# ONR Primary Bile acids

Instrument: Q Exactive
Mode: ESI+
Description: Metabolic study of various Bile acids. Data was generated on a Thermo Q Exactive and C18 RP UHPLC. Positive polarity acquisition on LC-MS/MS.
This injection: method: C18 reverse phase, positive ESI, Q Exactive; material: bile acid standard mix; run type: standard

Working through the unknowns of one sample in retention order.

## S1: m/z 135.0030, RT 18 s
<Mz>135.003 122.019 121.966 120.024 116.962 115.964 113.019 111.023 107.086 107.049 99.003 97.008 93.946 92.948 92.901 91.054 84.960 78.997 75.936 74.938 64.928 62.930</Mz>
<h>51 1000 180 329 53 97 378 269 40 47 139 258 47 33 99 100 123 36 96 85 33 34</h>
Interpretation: Likely inorganic or metal-containing ion. This scan alone may not settle the call. (p = 0.78)

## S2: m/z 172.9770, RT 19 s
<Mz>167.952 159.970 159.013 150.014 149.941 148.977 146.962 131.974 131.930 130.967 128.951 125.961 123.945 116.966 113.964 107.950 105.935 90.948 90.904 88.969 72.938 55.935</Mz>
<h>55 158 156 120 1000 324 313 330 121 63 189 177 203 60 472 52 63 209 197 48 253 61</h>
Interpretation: Likely inorganic or metal-containing ion. (p = 0.80)

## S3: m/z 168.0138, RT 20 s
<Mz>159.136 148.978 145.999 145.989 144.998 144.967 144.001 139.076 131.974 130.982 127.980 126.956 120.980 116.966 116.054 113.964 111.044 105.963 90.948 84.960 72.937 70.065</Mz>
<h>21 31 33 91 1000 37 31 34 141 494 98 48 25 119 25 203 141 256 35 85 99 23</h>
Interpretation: Likely inorganic or metal-containing ion. (p = 0.80)

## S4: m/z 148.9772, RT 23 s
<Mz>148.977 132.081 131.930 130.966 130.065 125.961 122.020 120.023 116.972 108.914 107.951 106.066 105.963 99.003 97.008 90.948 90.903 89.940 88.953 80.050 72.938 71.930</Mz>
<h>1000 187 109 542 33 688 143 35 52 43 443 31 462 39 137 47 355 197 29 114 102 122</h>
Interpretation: Likely inorganic or metal-containing ion. (p = 0.80)

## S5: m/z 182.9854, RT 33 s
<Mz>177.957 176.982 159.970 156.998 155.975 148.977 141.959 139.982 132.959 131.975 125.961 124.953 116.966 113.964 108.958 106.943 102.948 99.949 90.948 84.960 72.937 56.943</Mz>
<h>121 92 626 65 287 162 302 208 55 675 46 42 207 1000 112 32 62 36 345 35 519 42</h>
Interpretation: Likely inorganic or metal-containing ion. (p = 0.80)

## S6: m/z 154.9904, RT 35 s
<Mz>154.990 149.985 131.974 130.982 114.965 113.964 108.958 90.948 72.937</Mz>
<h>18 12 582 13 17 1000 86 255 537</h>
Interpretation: Likely inorganic or metal-containing ion. (p = 0.80)

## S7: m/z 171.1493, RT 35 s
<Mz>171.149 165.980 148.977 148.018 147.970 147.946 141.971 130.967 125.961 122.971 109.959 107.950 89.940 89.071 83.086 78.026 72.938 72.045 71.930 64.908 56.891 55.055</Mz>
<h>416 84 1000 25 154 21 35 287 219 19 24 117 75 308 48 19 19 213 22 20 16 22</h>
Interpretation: Best ion formula, uncertain: C9H19N2O+. Much of the strong signal is not assigned to this ion.

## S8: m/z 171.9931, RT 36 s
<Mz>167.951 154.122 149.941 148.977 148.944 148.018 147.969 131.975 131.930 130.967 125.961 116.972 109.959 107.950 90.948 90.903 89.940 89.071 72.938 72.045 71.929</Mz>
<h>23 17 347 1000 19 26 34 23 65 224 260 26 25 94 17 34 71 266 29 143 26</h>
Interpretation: Likely inorganic or metal-containing ion. (p = 0.80)

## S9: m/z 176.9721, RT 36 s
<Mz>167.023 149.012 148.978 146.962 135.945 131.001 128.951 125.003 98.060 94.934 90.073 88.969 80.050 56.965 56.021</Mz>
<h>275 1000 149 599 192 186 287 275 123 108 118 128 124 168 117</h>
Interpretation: Likely inorganic or metal-containing ion. (p = 0.80)

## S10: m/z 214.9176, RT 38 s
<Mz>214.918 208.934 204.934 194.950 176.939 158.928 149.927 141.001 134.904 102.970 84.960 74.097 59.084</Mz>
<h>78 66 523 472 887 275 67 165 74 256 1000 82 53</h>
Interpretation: Likely inorganic or metal-containing ion. (p = 0.80)

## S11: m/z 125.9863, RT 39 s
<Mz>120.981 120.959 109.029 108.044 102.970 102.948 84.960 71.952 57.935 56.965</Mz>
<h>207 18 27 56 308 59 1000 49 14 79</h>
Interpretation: Reads as calcium adduct ion (CaC3H4NO2+). (p = 0.65)

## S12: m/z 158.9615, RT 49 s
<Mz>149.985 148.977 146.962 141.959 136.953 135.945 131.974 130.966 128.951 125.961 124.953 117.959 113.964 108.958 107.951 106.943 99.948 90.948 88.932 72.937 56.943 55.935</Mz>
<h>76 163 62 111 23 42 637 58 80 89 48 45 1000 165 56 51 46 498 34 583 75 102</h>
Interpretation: Likely inorganic or metal-containing ion. (p = 0.80)

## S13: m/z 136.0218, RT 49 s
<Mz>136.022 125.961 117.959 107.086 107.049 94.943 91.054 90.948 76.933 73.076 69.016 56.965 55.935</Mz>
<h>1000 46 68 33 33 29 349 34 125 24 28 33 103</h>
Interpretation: Likely inorganic or metal-containing ion. (p = 0.80)

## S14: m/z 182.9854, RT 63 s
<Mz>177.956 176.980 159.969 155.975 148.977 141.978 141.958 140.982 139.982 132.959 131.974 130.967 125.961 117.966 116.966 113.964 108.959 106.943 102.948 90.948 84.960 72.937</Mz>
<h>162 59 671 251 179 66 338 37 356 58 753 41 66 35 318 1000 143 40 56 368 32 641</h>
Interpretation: Likely inorganic or metal-containing ion. (p = 0.80)

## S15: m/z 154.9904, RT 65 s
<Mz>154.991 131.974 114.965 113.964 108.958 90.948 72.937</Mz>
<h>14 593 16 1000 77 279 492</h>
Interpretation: Likely inorganic or metal-containing ion. (p = 0.80)

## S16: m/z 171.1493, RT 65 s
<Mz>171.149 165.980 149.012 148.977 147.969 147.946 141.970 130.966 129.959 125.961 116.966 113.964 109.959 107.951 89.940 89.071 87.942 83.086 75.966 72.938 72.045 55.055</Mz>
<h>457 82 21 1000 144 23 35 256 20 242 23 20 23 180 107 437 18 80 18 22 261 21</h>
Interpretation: Best ion formula, uncertain: C9H19N2O+. Much of the strong signal is not assigned to this ion.

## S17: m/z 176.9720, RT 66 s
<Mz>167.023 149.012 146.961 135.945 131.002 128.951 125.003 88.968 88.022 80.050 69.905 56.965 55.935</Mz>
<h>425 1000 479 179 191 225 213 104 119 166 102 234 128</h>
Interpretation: Likely inorganic or metal-containing ion. (p = 0.80)

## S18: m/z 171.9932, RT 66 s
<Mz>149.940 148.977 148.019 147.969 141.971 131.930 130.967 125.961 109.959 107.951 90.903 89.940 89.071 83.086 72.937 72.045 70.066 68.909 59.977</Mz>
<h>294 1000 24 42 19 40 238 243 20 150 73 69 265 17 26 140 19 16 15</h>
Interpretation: Likely inorganic or metal-containing ion. (p = 0.80)

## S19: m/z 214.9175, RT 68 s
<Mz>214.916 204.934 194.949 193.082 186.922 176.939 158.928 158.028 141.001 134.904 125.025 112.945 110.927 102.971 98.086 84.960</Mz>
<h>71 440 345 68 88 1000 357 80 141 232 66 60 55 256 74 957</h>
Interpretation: Likely inorganic or metal-containing ion. (p = 0.80)

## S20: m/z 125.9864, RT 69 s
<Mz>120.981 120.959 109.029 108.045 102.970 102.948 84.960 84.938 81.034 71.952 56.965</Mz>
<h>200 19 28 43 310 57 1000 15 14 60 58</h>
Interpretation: Reads as calcium adduct ion (CaC3H4NO2+). (p = 0.65)

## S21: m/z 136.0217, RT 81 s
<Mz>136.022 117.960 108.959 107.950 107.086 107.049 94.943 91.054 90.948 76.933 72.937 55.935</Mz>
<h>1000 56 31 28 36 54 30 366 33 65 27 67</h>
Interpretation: Likely inorganic or metal-containing ion. (p = 0.80)

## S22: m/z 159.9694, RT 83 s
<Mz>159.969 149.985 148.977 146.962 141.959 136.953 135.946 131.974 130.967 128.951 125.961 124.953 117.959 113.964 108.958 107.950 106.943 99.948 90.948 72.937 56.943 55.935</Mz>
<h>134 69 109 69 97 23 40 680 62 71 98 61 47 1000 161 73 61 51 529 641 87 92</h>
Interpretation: Likely inorganic or metal-containing ion. (p = 0.80)
